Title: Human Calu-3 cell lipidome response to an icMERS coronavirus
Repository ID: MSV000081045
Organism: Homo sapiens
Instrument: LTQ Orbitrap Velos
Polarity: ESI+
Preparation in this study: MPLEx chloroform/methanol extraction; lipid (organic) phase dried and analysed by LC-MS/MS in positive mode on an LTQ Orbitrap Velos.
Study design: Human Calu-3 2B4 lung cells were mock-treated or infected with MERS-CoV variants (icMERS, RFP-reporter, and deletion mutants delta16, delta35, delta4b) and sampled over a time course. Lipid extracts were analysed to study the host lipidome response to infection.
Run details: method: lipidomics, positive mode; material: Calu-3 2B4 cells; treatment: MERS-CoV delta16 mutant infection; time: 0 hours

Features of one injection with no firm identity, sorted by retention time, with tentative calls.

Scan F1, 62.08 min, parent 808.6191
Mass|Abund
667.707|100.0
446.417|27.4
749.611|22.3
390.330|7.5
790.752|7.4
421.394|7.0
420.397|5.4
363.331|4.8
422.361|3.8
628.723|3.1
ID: Ion formula probably C47H87NO7P+. This scan alone may not settle the call. Some main peaks are unassigned, so the spectrum may be mixed.

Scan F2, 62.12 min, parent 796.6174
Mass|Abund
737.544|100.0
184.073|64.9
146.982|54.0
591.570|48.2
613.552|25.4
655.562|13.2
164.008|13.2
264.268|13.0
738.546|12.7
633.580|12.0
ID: Ion formula probably C44H88NNaO7P+. Likely class: Glycerophospholipids.
Peaks:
- 146.982 C2H5NaO4P+
- 164.008 C2H8NNaO4P+
- 264.268 C18H34N+
- 591.570 C39H75O3+
- 737.544 C41H79NaO7P+

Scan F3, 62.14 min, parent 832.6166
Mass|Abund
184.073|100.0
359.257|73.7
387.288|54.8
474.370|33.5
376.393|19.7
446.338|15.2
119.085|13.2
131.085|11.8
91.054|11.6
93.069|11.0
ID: Ion formula probably C49H87NO7P+.
Peaks:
- 91.054 C7H7+
- 93.069 C7H9+
- 119.085 C9H11+
- 131.085 C10H11+
- 184.073 C5H15NO4P+
- 359.257 C23H35O3+
- 376.393 C26H50N+
- 387.288 C25H39O3+
- 474.370 C26H53NO4P+

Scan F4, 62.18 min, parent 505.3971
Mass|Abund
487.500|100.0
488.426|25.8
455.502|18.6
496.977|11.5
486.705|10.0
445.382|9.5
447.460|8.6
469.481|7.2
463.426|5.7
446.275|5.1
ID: Ion formula probably C30H53N2O4+. This scan alone may not settle the call.

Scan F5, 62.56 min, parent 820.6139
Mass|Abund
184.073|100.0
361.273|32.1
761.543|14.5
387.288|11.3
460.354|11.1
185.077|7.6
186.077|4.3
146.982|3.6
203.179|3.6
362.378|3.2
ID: Ion C48H87NO7P+, likely [M+H]+ of C48H86NO7P; structure open. Likely class: Glycerophospholipids.
Peaks:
- 184.073 C5H15NO4P+
- 361.273 C23H37O3+
- 387.288 C25H39O3+
- 460.354 C25H51NO4P+
- 761.543 C45H78O7P+

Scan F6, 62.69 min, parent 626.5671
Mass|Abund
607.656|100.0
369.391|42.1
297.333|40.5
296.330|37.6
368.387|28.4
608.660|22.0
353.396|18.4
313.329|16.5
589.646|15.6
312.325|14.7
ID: Ion formula probably C38H76NO5+. This scan alone may not settle the call.

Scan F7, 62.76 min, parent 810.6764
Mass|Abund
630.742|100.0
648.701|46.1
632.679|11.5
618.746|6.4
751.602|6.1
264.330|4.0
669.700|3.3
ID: Ion formula C48H92NO8+; adduct and structure open. This scan alone may not settle the call. Some main peaks are unassigned, so the spectrum may be mixed.

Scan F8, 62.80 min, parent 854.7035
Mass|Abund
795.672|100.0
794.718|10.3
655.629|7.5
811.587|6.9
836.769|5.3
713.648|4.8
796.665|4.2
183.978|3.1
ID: Ion formula probably C50H96NO9+. This ion alone may not settle the call.
Peaks:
- 795.672 C48H91O8+
- 796.665 C47H90NO8+
